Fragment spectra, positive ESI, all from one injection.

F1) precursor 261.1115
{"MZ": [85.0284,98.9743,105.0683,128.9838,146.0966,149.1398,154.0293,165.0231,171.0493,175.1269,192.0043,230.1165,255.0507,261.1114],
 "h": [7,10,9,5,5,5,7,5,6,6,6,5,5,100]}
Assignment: Best ion formula, uncertain: C13H18NaO4+. This scan alone may not settle the call. Retention 4.0 min.

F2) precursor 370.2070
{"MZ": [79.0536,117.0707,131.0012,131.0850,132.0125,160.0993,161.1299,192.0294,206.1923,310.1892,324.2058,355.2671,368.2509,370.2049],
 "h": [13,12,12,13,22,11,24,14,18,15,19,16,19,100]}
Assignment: Best ion formula, uncertain: C19H32NO4S+. This scan alone may not settle the call. Retention 4.0 min.

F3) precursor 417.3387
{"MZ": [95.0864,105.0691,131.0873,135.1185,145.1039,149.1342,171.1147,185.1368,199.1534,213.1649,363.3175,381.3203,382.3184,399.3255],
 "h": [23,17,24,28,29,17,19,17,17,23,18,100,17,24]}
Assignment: The ion is C27H45O3+. Much of the strong signal is not assigned to this ion. Retention 4.0 min.

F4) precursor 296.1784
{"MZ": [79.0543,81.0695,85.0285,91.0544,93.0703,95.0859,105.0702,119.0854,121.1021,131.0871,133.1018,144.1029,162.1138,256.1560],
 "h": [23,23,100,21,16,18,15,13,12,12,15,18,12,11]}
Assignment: By mass alone: 133.1018 C10H13+, 121.1021 C9H13+, 119.0854 C9H11+, 105.0702 C8H9+, 95.0859 C7H11+, 93.0703 C7H9+, 91.0544 C7H7+, 85.0285 C4H5O2+, 81.0695 C6H9+, 79.0543 C6H7+. Commonly read as 91.0544 (benzyl or tropylium), though other structures fit. Retention 3.9 min.

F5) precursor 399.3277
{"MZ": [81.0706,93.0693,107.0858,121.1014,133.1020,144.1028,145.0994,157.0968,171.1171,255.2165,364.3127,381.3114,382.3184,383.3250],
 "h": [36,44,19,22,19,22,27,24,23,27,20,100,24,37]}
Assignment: Best ion formula, uncertain: C27H43O2+. Much of the strong signal is not assigned to this ion. Retention 4.0 min.

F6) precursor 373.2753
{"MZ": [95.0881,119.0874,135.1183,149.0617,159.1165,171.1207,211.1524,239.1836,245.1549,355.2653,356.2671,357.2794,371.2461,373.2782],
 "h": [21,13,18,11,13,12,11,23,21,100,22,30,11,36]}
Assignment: The ion is C24H37O3+. Retention 3.9 min.

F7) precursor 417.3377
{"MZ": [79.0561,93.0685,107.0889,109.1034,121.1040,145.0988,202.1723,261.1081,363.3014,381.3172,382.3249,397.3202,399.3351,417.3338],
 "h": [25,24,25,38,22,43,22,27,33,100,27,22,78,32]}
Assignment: The ion is C27H45O3+. Much of the strong signal is not assigned to this ion. Retention 4.0 min.

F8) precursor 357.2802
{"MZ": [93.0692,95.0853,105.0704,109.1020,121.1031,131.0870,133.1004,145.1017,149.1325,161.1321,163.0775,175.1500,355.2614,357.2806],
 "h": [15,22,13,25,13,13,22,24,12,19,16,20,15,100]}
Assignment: The ion is C24H37O2+. Retention 4.0 min.

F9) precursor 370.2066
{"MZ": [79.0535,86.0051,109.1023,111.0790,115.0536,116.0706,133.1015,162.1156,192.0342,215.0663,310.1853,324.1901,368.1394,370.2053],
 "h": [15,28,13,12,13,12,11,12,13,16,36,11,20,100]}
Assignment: Best ion formula, uncertain: C19H32NO4S+. This scan alone may not settle the call. Retention 4.0 min.

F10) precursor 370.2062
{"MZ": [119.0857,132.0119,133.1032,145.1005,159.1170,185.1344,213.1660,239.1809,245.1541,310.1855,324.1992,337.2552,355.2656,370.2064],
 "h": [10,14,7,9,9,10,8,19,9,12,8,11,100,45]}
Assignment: Best ion formula, uncertain: C19H32NO4S+. Much of the strong signal is not assigned to this ion. Retention 3.9 min.

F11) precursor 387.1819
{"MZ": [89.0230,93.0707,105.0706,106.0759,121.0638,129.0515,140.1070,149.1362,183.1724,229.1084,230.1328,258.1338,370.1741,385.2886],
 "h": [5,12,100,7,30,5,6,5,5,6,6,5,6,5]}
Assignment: [M+H]+ of C22H26O6, probably Cc1ccc(C2OC3COC(c4ccc(C)cc4)OC3C(C(O)CO)O2)cc1. Confidence 0.71. Retention 4.1 min.
Annotated peaks: 89.0230 C3H5O3+; 93.0707 C7H9+ from *c1ccc(C)cc1; 105.0706 C8H9+; 229.1084 C11H17O5+
Structure candidates for C22H26O6 [M+H]+, most likely first: 71% Cc1ccc(C2OC3COC(c4ccc(C)cc4)OC3C(C(O)CO)O2)cc1; 29% other

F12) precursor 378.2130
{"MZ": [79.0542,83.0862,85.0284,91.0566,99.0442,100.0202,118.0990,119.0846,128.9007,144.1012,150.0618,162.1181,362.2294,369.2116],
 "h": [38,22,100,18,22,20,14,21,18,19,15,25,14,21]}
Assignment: By mass alone: 118.0990 C4H12N3O+, 85.0284 C4H5O2+, 83.0862 C6H11+, 79.0542 C6H7+. Retention 4.0 min.

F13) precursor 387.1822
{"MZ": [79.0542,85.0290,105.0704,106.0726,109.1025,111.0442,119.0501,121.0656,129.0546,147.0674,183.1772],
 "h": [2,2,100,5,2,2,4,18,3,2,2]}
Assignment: [M+H]+ of C22H26O6; best candidate, uncertain: Cc1ccc(C2OC3COC(c4ccc(C)cc4)OC3C(C(O)CO)O2)cc1. Confidence 0.51. Retention 4.0 min.
Annotated peaks: 105.0704 C8H9+; 121.0656 C8H9O+
Structure candidates for C22H26O6 [M+H]+, most likely first: 51% Cc1ccc(C2OC3COC(c4ccc(C)cc4)OC3C(C(O)CO)O2)cc1; 5% Cc1ccc(C2OCC(C3OC(c4ccc(C)cc4)OC3C(O)CO)O2)cc1; 4% Cc1ccc(C2OCC(C(O)C(O)C3COC(c4ccc(C)cc4)O3)O2)cc1; 40% other

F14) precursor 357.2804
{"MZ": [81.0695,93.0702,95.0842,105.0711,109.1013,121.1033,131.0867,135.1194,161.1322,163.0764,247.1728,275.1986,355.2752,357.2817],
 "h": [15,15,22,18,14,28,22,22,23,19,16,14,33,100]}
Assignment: The ion is C24H37O2+. Retention 4.0 min.

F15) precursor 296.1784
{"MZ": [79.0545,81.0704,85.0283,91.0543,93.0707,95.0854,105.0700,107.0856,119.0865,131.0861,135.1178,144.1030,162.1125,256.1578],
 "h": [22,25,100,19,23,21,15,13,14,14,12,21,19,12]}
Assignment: By mass alone: 135.1178 C10H15+, 131.0861 C10H11+, 119.0865 C9H11+, 107.0856 C8H11+, 105.0700 C8H9+, 95.0854 C7H11+, 93.0707 C7H9+, 91.0543 C7H7+, 85.0283 C4H5O2+, 81.0704 C6H9+, 79.0545 C6H7+. Commonly read as 91.0543 (benzyl or tropylium), though other structures fit. Ranked ion formulas (unconfirmed): C18H22N3O+ (82% of fragment height). Retention 3.9 min.

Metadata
Organism or sample type: Homo sapiens
MS platform: maXis
Preparation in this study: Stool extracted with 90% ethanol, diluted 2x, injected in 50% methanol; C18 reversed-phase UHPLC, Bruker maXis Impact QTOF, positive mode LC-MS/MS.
Extract: 90% ethanol
Treatment: antibiotic use: Never
Material: stool
Clinical group: rotavirus vaccine non-responder
Cesarean delivery: No
Dataset: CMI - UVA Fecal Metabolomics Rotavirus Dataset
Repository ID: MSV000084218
